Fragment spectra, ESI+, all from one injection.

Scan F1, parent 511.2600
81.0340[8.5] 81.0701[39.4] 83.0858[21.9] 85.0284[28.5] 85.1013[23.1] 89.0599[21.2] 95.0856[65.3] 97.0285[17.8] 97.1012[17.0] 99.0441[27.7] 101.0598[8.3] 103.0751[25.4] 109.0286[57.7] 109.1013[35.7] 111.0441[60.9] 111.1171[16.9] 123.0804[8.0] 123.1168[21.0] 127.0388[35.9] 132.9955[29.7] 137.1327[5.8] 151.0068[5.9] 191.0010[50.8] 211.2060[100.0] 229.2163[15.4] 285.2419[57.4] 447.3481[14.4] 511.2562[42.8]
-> Low-mass fragments fit 137.1327 C10H17+, 127.0388 C6H7O3+, 123.1168 C9H15+, 123.0804 C8H11O+, 111.1171 C8H15+, 111.0441 C6H7O2+, 109.1013 C8H13+, 109.0286 C6H5O2+, 103.0751 C5H11O2+, 101.0598 C5H9O2+, 99.0441 C5H7O2+, 97.1012 C7H13+, 97.0285 C5H5O2+, 95.0856 C7H11+, 89.0599 C4H9O2+, 85.1013 C6H13+, 85.0284 C4H5O2+, 83.0858 C6H11+, 81.0701 C6H9+, 81.0340 C5H5O+. Commonly read as 89.0599 (polyethylene glycol unit), though other structures fit. No formula scored well. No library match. Eluted at 577 s.

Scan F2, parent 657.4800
87.0441[6.4][C4H7O2+] 89.0597[2.9] 97.0647[3.1] 99.0805[3.7] 101.0964[2.1] 103.0753[2.3] 111.1481[1.8] 115.0753[15.7][C6H11O2+] 117.0911[100.0][C6H13O2+] 159.1397[1.8] 163.1111[2.3] 174.1247[1.4] 175.1330[28.4][C9H19O3+] 189.1275[2.0] 227.1282[11.6][C12H19O4+] 232.1844[1.7] 233.1749[6.7][C12H25O4+] 240.8781[1.8] 248.9700[1.8] 261.0421[9.6] 413.1248[2.1] 447.3469[8.9] 448.3499[2.0] 512.9781[1.9] 529.2987[75.3] 616.1724[2.8]
-> Likely PPG (11), CC(O)COC(C)COC(C)COC(C)COC(C)COC(C)COC(C)COC(C)COC(C)COC(C)COC(C)CO (C33H68O12, [M+H]+). Eluted at 575 s.
Candidates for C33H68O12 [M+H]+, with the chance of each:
  PPG (11), CC(O)COC(C)COC(C)COC(C)COC(C)COC(C)COC(C)COC(C)COC(C)COC(C)COC(C)CO, p=0.71
  not listed, p=0.29

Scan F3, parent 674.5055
87.0443[7.3][C4H7O2+] 89.0599[5.3][C4H9O2+ from *COC(C)CO] 97.0650[1.7] 99.0805[5.2][C6H11O+] 101.0598[2.4] 101.0962[4.5][C6H13O+] 103.0754[2.6] 115.0755[13.1][C6H11O2+] 117.0911[100.0][C6H13O2+] 133.0859[3.4] 135.1016[1.3] 161.1175[1.8] 175.1331[39.5][C9H19O3+] 184.0733[1.4] 233.1749[13.2][C12H25O4+] 291.2161[2.9] 447.3465[9.8] 448.3518[3.1]
-> Likely PPG (11), CC(O)COC(C)COC(C)COC(C)COC(C)COC(C)COC(C)COC(C)COC(C)COC(C)COC(C)CO (C33H68O12, [M+NH4]+). Eluted at 573 s.
Candidates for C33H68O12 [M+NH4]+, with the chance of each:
  PPG (11), CC(O)COC(C)COC(C)COC(C)COC(C)COC(C)COC(C)COC(C)COC(C)COC(C)COC(C)CO, p=0.71
  not listed, p=0.29

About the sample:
Sample origin: Pseudo-nitzschia subpacifica
MS platform: Q-Exactive
Preparation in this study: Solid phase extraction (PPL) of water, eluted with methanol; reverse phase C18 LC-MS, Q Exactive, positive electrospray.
Run details: material: culture dissolved organic matter; extract: unfiltered
Project: Pseudonitzschia Metabolomes
Keywords: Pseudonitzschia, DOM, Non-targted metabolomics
